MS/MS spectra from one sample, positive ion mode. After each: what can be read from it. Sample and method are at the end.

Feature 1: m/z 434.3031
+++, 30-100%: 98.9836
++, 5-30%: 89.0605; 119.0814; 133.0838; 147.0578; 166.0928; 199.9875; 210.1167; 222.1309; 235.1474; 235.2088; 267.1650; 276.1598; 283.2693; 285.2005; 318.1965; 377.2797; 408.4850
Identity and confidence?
Best ion formula, uncertain: C22H45NO5P+. (p = 0.54). Elutes at 444 s.
Peak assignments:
98.9836 H4O4P+
235.1474 C18H19+ (loss of C4H26NO5P)
377.2797 C20H42O4P+ (loss of C2H3NO)

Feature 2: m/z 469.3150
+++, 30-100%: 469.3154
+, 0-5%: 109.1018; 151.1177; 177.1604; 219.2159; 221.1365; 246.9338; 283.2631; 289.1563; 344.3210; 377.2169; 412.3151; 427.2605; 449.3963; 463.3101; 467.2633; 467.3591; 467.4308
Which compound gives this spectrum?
Best ion formula, uncertain: C26H45O7+. A better scan would help confirm this. Elutes at 449 s.

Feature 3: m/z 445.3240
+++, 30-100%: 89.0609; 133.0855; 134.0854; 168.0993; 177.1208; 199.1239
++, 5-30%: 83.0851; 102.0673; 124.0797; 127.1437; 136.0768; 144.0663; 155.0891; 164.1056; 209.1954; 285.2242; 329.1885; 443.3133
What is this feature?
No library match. No formula scored well. By mass alone: 83.0851 C6H11+. Elutes at 442 s.

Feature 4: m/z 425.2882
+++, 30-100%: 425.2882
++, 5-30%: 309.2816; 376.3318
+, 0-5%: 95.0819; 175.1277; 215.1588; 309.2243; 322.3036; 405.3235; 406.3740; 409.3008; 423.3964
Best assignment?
Best ion formula, uncertain: C22H42NaO6+. A better scan would help confirm this. Elutes at 448 s.

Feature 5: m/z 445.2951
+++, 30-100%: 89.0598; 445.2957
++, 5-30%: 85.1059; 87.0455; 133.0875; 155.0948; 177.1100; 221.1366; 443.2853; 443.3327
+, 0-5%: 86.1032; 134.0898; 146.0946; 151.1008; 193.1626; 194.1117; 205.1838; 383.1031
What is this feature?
Best ion formula, uncertain: C27H41O5+. Elutes at 443 s.

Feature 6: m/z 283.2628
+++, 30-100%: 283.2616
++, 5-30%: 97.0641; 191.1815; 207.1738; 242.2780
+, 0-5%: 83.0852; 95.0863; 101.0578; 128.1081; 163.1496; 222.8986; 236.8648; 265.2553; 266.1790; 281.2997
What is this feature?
Best ion formula, uncertain: C18H35O2+. Elutes at 446 s.

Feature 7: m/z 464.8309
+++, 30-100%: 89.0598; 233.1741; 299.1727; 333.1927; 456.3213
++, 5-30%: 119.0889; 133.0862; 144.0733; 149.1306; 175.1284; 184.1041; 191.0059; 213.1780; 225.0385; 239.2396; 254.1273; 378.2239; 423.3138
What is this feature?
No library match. No formula scored well. By mass alone: 133.0862 C6H13O3+, 89.0598 C4H9O2+. Elutes at 442 s.

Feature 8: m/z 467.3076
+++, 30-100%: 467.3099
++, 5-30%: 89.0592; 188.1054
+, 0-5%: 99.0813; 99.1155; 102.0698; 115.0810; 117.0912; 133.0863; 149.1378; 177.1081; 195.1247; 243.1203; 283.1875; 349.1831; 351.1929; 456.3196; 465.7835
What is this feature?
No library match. No formula scored well. By mass alone: 133.0863 C6H13O3+, 117.0912 C6H13O2+, 99.0813 C6H11O+, 89.0592 C4H9O2+. Elutes at 442 s.

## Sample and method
Source: Homo sapiens
Instrument: maXis
Study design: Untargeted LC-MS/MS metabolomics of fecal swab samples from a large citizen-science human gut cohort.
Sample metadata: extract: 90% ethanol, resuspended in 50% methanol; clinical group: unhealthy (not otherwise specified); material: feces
Data set: AmericanGut3K dataset
Tags: Fecal
